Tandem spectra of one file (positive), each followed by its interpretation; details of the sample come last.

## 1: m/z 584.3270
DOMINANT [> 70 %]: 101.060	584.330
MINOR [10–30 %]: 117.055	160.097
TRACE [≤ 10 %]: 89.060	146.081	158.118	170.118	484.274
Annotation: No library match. No formula scored well. By mass alone: 160.097 C7H14NO3+, 146.081 C6H12NO3+, 117.055 C5H9O3+, 101.060 C5H9O2+. Retention 316 s.

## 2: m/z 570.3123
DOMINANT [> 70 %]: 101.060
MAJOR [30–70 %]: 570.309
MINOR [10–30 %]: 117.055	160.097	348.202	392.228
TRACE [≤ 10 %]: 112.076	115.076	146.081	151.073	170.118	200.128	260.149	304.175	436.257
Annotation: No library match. No formula scored well. By mass alone: 160.097 C7H14NO3+, 117.055 C5H9O3+, 101.060 C5H9O2+. Retention 319 s.

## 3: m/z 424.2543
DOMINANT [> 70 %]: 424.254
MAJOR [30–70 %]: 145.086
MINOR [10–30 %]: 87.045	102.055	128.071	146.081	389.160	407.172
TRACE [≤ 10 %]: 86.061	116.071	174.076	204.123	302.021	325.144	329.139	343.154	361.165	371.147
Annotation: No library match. Formula candidates: C19H38NO9+, score 0.53. Under C19H38NO9+: assigned ions: 204.123 C9H18NO4+, 174.076 C7H12NO4+, 145.086 C7H13O3+, 87.045 C4H7O2+. Retention 322 s.

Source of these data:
Source given for the study: environmental samples
Acquired on: Q Exactive
Preparation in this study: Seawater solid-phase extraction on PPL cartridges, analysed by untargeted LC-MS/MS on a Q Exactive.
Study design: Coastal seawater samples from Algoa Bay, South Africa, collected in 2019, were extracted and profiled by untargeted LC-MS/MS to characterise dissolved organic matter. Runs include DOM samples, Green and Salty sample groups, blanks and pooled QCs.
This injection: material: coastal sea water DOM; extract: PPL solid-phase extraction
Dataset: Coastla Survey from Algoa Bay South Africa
